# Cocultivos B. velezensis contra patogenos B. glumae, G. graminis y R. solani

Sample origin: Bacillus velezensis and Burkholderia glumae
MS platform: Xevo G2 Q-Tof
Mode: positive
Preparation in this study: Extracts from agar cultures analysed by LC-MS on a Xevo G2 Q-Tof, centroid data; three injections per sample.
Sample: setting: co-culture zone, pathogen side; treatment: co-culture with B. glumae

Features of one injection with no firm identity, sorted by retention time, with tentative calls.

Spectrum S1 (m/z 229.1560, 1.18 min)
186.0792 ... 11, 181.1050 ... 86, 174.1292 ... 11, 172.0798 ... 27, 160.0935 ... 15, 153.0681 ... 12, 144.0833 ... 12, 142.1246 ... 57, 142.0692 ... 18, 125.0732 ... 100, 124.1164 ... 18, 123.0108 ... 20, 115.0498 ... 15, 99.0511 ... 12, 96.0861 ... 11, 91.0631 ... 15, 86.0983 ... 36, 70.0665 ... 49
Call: No confident formula. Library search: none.

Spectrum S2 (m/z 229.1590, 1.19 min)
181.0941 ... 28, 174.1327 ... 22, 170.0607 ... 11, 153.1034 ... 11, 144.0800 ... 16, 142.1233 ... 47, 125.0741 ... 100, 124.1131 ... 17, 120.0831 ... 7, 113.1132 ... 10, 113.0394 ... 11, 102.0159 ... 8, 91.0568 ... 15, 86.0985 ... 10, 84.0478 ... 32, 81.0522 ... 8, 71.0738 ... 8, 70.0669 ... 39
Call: By mass alone: 113.0394 C9H5+. No confident formula. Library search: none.

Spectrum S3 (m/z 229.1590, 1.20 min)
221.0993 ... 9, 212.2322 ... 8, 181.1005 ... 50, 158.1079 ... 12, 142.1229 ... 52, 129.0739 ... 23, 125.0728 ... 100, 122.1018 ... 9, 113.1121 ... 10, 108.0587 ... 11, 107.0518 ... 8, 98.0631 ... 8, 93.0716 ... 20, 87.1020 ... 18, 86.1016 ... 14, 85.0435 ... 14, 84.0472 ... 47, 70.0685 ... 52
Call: No confident formula. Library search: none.

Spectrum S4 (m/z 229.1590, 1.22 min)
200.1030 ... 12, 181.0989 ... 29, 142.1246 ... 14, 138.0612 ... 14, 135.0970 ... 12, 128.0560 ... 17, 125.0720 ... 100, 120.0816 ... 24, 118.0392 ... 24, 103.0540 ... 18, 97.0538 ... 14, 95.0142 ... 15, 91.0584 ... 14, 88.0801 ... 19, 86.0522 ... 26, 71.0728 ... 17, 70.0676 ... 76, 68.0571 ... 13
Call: No confident formula. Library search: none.

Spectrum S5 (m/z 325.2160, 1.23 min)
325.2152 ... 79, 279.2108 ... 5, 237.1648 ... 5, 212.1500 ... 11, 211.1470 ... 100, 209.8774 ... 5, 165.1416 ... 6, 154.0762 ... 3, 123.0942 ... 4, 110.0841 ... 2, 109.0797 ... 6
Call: Candidate ion formulas, none certain: C15H34O5P+, score 0.26. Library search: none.

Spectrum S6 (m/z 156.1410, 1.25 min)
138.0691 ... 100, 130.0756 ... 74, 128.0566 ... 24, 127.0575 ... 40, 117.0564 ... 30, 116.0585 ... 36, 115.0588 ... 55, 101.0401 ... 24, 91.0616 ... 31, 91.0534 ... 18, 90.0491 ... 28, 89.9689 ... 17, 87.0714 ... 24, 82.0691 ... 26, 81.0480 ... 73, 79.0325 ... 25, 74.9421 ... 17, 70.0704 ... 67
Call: No confident formula. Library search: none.

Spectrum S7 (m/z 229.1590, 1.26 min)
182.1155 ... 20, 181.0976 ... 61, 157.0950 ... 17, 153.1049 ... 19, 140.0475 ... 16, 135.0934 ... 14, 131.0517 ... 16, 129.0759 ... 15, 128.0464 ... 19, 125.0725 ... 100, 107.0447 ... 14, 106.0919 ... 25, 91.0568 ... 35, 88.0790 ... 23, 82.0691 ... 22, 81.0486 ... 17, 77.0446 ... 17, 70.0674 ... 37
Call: No confident formula. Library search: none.

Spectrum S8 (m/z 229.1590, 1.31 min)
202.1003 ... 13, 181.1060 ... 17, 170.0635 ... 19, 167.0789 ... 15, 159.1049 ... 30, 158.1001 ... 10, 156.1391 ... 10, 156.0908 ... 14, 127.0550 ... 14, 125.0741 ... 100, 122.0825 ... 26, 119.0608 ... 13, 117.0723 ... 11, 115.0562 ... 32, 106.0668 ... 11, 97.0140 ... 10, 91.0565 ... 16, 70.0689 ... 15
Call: By mass alone: 127.0550 C10H7+. No confident formula. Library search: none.

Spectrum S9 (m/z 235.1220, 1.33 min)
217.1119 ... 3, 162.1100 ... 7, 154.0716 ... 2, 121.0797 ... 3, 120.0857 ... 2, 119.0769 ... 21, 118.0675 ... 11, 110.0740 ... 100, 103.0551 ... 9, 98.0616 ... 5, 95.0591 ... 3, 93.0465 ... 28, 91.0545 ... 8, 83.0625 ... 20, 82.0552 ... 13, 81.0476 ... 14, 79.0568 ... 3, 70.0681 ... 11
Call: By mass alone: 103.0551 C8H7+, 91.0545 C7H7+. No confident formula. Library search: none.

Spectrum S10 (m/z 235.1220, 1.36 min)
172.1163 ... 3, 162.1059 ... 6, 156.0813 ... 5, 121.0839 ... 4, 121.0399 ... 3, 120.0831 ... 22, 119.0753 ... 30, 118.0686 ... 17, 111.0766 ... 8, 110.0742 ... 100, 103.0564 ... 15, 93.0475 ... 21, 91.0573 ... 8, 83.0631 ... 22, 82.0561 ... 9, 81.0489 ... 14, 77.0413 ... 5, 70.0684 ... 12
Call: Tentative composition C11H15N4O2+. A better scan would help confirm this. Much of the strong signal is not assigned to this ion.

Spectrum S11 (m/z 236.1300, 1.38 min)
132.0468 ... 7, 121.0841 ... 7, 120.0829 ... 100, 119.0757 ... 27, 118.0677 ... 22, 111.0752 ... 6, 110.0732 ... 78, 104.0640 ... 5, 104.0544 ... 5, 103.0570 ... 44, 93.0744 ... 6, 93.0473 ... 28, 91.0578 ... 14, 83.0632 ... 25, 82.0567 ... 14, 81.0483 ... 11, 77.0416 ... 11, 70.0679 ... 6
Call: Ion formula C13H18NO3+; adduct and structure open. Much of the strong signal is not assigned to this ion.

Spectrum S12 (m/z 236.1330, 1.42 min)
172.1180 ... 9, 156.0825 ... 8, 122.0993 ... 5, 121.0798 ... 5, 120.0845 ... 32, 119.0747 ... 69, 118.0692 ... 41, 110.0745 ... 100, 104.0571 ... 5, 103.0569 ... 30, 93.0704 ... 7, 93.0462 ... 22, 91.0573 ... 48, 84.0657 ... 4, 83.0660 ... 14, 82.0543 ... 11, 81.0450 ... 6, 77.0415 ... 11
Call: No confident formula. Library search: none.

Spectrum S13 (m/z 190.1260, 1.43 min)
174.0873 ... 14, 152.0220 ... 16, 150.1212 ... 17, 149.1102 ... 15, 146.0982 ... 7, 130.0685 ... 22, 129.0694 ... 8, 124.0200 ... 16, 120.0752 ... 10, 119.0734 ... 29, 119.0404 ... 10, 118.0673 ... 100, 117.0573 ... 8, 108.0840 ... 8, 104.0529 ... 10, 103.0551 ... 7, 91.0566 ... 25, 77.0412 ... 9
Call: By mass alone: 146.0982 C10H12N+. No confident formula. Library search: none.

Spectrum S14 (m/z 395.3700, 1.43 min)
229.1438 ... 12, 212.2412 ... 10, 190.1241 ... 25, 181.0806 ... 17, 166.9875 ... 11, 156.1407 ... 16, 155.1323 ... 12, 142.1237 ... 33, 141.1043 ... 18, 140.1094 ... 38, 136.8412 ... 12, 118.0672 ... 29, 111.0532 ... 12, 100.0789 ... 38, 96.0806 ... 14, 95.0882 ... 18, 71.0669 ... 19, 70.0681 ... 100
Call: By mass alone: 142.1237 C8H16NO+. No confident formula. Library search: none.

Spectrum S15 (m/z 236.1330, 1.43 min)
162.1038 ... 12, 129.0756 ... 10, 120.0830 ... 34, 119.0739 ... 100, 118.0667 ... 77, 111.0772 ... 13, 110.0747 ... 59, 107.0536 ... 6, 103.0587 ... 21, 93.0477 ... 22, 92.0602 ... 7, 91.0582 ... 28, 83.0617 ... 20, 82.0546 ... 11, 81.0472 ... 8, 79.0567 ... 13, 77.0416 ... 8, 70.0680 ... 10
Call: No confident formula. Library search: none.

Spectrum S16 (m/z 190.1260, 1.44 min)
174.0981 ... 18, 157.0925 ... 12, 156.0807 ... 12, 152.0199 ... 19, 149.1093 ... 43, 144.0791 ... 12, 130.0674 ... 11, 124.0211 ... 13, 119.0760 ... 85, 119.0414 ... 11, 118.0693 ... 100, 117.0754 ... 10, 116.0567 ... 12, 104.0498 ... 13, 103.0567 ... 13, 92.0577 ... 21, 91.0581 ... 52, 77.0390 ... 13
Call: No confident formula. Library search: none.

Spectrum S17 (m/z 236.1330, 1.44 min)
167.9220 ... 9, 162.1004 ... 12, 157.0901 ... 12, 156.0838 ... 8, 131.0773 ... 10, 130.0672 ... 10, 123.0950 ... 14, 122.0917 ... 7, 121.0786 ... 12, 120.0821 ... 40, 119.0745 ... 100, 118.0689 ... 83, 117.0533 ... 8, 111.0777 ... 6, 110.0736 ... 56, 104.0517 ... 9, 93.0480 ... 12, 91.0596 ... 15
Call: Candidate ion formulas, none certain: C10H22NO3S+, score 0.53. The first would be C10H21NO3S as [M+H]+. Under C10H22NO3S+: fragments: 120.0821 C8H10N+, 118.0689 C5H12NS+. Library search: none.

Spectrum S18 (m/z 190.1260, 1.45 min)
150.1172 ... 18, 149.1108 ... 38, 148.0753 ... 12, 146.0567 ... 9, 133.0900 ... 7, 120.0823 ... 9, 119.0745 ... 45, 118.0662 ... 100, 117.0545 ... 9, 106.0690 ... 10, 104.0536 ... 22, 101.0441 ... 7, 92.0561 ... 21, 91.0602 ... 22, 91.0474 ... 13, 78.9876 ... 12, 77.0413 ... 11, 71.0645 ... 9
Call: By mass alone: 120.0823 C8H10N+. No confident formula. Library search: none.

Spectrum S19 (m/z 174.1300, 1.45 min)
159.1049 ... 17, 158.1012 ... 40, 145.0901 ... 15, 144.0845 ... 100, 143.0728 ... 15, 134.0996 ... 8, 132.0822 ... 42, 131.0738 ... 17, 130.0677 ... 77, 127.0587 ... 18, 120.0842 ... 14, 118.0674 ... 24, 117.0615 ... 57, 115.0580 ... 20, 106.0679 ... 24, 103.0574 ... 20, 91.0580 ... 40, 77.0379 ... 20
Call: Tentative composition C12H16N+. A better scan would help confirm this. Much of the strong signal is not assigned to this ion.

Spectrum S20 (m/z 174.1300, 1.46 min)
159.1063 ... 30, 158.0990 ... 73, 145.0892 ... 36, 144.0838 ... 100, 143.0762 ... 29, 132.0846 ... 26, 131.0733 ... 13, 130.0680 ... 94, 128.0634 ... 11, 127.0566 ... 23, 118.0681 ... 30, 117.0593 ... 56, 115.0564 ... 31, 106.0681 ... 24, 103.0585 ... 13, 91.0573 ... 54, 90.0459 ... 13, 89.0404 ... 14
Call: Tentative composition C12H16N+. A better scan would help confirm this. Much of the strong signal is not assigned to this ion.

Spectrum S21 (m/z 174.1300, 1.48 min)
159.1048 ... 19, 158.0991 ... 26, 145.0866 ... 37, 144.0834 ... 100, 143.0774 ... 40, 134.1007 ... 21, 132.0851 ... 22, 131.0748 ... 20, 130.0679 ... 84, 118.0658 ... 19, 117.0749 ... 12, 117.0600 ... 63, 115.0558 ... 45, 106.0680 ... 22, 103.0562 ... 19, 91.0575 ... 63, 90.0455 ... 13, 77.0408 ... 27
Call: Tentative composition C12H16N+. A better scan would help confirm this. Much of the strong signal is not assigned to this ion.

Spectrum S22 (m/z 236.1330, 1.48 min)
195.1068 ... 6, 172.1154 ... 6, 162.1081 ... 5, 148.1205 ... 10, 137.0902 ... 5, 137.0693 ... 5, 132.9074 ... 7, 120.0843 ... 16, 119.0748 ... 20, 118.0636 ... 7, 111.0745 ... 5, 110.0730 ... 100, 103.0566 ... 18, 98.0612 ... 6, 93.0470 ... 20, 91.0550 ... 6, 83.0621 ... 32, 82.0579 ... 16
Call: No confident formula. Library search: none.

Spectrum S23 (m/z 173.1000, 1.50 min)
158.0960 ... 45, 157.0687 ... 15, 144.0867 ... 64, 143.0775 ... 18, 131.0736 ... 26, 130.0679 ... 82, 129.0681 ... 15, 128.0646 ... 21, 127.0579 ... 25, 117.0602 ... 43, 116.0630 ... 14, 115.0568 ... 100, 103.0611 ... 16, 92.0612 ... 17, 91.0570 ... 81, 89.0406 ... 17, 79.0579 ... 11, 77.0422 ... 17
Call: Mass differences fit C2H6O to 127.0579. No confident formula. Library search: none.

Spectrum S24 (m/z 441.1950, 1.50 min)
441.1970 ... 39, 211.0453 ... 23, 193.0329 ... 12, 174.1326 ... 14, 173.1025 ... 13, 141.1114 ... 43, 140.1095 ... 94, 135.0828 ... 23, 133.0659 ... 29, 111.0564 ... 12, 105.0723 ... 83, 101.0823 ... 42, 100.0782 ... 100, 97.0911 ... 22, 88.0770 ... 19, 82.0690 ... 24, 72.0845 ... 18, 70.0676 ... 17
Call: By mass alone: 111.0564 C5H7N2O+, 88.0770 C4H10NO+. No confident formula. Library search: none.

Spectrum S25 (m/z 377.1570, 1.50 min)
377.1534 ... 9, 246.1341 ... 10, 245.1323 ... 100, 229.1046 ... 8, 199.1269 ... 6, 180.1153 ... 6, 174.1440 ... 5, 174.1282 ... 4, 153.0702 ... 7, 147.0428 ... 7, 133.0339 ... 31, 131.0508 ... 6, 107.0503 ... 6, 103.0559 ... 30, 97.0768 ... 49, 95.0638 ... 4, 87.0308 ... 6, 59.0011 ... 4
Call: By mass alone: 107.0503 C7H7O+, 97.0768 C5H9N2+. No confident formula. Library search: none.
